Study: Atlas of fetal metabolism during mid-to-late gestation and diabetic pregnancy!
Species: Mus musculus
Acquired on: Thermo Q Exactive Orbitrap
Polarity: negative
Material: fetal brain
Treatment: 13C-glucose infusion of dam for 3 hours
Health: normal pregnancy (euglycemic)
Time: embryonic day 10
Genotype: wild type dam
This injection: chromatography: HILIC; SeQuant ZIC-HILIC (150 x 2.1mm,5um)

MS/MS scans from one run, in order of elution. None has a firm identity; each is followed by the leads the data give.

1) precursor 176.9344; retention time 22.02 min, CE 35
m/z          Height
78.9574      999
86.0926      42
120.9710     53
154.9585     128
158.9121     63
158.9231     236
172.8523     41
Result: Reads as inorganic or metal-containing ion. A better scan would help confirm this. Estimated probability 0.78.

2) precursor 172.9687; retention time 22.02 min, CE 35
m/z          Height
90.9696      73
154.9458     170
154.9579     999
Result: Reads as inorganic or metal-containing ion. Estimated probability 0.80.

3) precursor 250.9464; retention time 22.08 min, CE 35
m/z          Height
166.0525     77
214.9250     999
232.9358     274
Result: Reads as inorganic or metal-containing ion. Estimated probability 0.80.

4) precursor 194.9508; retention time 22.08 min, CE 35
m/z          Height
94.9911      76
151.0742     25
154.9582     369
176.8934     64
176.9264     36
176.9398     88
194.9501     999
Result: Reads as inorganic or metal-containing ion. Estimated probability 0.80.

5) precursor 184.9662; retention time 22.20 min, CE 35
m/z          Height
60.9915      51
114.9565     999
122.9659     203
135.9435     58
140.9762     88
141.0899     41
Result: Reads as inorganic or metal-containing ion. Estimated probability 0.80. The spectrum may be mixed.

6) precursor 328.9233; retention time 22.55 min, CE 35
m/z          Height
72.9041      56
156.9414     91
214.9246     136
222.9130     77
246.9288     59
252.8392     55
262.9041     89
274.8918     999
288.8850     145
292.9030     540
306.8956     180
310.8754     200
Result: Reads as inorganic or metal-containing ion. Estimated probability 0.80.

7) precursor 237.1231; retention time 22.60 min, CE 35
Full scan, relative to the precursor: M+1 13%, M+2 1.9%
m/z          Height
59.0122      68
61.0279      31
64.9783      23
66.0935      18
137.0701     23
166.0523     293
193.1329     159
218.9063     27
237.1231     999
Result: Ion formula probably C12H17N2O3-. A better scan would help confirm this.

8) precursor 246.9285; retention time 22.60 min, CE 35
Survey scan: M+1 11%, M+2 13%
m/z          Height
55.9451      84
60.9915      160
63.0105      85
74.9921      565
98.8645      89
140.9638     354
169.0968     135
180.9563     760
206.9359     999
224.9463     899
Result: Reads as inorganic or metal-containing ion. Estimated probability 0.80.

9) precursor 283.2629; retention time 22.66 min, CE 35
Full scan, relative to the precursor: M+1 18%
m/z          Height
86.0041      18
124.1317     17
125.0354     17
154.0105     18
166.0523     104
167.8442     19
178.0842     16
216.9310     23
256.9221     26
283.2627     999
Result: Ion formula probably C18H35O2-.

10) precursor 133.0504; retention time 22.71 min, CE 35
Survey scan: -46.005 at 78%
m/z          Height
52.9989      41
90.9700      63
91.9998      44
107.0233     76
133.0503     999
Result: Ion formula probably C5H9O4-.

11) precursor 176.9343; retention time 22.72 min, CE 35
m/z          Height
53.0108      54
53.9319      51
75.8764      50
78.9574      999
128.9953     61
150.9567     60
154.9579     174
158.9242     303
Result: Reads as inorganic or metal-containing ion. Estimated probability 0.80.

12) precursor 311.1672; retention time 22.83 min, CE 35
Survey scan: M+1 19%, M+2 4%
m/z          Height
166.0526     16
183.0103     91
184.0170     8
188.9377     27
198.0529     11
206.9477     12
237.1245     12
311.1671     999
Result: Ion C17H27O3S-, likely [M-H]- of C17H28O3S; structure open.

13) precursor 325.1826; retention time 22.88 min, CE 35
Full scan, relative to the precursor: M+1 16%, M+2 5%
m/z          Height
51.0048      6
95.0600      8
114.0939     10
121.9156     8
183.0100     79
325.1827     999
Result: Ion formula probably C18H29O3S-.

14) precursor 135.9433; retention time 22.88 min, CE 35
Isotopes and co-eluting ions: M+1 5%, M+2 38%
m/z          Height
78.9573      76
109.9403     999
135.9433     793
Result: Reads as inorganic or metal-containing ion. A better scan would help confirm this. Estimated probability 0.76.

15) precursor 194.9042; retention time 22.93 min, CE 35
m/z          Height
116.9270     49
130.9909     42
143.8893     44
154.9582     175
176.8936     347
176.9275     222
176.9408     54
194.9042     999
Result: Reads as inorganic or metal-containing ion. Estimated probability 0.80.
